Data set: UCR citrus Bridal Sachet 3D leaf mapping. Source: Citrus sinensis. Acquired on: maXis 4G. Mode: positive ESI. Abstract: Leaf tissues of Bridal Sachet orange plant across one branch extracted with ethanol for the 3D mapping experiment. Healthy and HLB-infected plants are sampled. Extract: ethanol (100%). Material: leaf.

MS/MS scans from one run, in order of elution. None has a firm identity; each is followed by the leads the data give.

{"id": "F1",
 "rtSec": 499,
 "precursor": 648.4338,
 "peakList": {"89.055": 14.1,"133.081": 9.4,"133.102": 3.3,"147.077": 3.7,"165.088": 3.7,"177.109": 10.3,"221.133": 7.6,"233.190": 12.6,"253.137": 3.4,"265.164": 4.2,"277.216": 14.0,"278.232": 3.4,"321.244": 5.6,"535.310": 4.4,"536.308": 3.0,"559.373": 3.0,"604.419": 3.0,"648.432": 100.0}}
Ion formula probably C34H63O11+. What was isolated is the M+1 isotope of that ion.

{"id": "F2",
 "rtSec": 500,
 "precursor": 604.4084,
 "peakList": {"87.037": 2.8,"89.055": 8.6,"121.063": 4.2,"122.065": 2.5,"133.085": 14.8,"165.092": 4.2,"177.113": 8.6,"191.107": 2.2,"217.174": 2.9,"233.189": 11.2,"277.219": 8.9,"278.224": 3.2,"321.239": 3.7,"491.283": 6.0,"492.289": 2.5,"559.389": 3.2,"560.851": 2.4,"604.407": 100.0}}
Precursor loses CH3NO to 559.389. No formula scored well. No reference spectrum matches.

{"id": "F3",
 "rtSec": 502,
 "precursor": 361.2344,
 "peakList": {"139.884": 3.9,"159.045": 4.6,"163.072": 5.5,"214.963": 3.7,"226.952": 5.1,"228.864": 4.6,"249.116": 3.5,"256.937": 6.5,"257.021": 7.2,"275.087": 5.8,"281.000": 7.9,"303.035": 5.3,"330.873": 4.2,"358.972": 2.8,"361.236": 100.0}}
Ion formula probably C22H33O4+. This scan alone may not settle the call.

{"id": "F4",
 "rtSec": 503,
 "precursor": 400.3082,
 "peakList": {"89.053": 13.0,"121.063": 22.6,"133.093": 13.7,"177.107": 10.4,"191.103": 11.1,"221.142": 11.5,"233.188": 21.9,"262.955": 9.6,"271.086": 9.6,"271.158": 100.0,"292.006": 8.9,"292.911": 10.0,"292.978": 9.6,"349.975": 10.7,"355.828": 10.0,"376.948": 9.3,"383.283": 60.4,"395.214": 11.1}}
Composition C22H42NO5+; not identified further. This scan alone may not settle the call. Some main peaks are unassigned, so the spectrum may be mixed.

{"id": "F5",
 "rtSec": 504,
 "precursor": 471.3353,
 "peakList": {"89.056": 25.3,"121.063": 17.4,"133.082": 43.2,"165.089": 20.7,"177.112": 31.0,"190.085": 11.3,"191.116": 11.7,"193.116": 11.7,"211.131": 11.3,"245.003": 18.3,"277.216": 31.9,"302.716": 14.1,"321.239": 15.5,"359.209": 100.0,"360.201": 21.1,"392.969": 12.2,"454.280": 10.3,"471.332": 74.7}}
Ion formula probably C26H47O7+. This scan alone may not settle the call.

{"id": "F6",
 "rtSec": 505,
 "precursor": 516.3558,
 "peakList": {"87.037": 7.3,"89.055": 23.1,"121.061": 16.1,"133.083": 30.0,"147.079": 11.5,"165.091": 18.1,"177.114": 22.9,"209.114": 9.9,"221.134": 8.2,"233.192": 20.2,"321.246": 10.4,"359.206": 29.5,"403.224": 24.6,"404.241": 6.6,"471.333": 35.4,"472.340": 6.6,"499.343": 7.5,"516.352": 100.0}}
Ion formula probably C28H51O8+. What was isolated is the M+1 isotope of that ion.

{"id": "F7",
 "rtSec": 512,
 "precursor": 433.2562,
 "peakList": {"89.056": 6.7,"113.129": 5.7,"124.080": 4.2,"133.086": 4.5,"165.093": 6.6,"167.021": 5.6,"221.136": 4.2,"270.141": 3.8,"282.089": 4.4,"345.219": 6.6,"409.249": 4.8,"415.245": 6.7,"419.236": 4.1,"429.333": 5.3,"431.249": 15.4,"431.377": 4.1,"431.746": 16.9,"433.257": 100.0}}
Composition C23H38NaO6+; not identified further. This ion alone may not settle the call.

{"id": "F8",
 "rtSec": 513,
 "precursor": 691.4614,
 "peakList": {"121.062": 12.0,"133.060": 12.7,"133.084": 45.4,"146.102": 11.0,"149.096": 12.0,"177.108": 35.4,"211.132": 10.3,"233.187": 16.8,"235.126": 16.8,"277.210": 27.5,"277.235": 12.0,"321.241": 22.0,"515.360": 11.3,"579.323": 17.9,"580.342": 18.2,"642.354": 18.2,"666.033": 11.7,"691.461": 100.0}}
Ion formula probably C36H67O12+. This scan alone may not settle the call. Some main peaks are unassigned, so the spectrum may be mixed.

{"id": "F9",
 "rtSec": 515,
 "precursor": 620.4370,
 "peakList": {"87.037": 1.6,"89.055": 4.3,"121.061": 3.3,"133.083": 8.4,"163.110": [1.4, "C11H15O+"],"165.090": [3.0, "C10H13O2+"],"177.109": 3.1,"193.116": 1.4,"233.191": 5.1,"234.197": 3.6,"277.219": 6.3,"278.219": 2.4,"321.242": [2.1, "C20H33O3+"],"491.286": [2.0, "C24H43O10+ loss of C8H19N"],"603.409": [27.0, "C32H59O10+ loss of NH3"],"604.414": 11.5,"605.427": 1.7,"620.439": 100.0}}
[M+NH4]+ of C32H58O10; best candidate, uncertain: Igepal CA, CC(C)(C)CC(C)(C)c1ccc(OCCOCCOCCOCCOCCOCCOCCOCCOCCO)cc1. Class: Benzene and substituted derivatives. Confidence 0.57.
Ranked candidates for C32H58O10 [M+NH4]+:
- Igepal CA, CC(C)(C)CC(C)(C)c1ccc(OCCOCCOCCOCCOCCOCCOCCOCCOCCO)cc1 57%
- CCCCCCCCc1ccc(OCCOCCOCCOCCOCCOCCOCCOCCOCCO)cc1 13%
- other 30%

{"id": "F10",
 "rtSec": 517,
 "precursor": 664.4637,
 "peakList": {"87.039": 4.2,"89.055": 5.6,"121.061": 2.4,"133.083": 7.5,"147.076": 2.7,"165.091": [3.9, "C10H13O2+"],"175.093": 1.6,"177.111": 2.9,"233.191": 8.1,"234.195": 2.3,"259.202": 1.7,"277.215": [9.5, "C18H29O2+"],"321.245": 2.1,"536.320": 2.3,"647.436": [17.3, "C34H63O11+ loss of NH3"],"648.441": 6.1,"649.435": 1.8,"664.465": [100.0, "C34H66NO11+ (precursor)"]}}
[M+NH4]+ of C34H62O11; best candidate, uncertain: Oxtoxynol-10, CC(C)(C)CC(C)(C)c1ccc(OCCOCCOCCOCCOCCOCCOCCOCCOCCOCCO)cc1. Class: Benzene and substituted derivatives. Confidence 0.59.
Ranked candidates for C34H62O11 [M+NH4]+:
- Oxtoxynol-10, CC(C)(C)CC(C)(C)c1ccc(OCCOCCOCCOCCOCCOCCOCCOCCOCCOCCO)cc1 59%
- CCCCCCCCc1ccc(OCCOCCOCCOCCOCCOCCOCCOCCOCCOCCO)cc1 10%
- CCCCCC(C)(C)c1ccc(OCCOCCOCCOCCOCCOCCOCCOCCOCCOCCO)cc1 4%
- other 27%

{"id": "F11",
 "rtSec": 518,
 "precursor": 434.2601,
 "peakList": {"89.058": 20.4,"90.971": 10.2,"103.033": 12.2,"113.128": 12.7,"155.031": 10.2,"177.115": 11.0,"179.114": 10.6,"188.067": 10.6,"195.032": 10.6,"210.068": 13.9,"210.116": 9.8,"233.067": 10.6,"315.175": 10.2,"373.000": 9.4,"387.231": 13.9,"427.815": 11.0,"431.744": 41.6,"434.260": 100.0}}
By mass alone: 89.058 C4H9O2+. No formula scored well. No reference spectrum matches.

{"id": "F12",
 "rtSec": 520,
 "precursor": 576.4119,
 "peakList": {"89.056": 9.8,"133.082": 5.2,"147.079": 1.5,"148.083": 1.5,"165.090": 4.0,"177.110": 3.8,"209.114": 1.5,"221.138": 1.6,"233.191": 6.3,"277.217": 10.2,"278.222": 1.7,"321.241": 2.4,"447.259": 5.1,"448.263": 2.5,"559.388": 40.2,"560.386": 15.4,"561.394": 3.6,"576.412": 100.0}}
Ion formula probably C30H58NO9+. This scan alone may not settle the call.

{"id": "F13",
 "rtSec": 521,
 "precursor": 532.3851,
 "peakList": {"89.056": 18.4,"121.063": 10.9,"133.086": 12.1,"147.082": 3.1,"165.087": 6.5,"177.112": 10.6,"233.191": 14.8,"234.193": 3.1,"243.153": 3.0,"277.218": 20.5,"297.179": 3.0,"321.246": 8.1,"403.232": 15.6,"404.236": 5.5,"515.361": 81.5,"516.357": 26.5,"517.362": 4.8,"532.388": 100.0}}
Composition C28H54NO8+; not identified further.

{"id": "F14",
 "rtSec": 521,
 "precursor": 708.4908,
 "peakList": {"87.040": 4.2,"89.055": 8.5,"90.060": 3.0,"133.083": 7.7,"147.078": 4.7,"149.092": 5.8,"155.066": 3.2,"159.115": [3.7, "C12H15+"],"221.136": [3.1, "C10H21O5+"],"233.189": 17.5,"234.192": 3.7,"259.200": 3.4,"277.216": [20.0, "C18H29O2+"],"278.225": 4.4,"321.250": 4.0,"691.465": [15.9, "C36H67O12+ loss of NH3"],"692.453": [4.5, "C35H66NO12+ loss of CH4"],"708.491": [100.0, "C36H70NO12+ (precursor)"]}}
Composition C36H70NO12+; not identified further. This scan alone may not settle the call. Confidence 0.93.

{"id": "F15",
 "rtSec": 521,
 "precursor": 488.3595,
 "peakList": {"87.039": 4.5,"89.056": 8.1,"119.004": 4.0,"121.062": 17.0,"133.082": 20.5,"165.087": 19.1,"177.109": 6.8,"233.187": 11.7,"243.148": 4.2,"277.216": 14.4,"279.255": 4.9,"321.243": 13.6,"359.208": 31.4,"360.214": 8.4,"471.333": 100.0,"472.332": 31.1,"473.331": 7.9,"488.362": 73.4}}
Precursor loses NH3 to 471.333. Formula candidates: C30H47N3NaO+ (score 0.12, explains 77%). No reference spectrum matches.
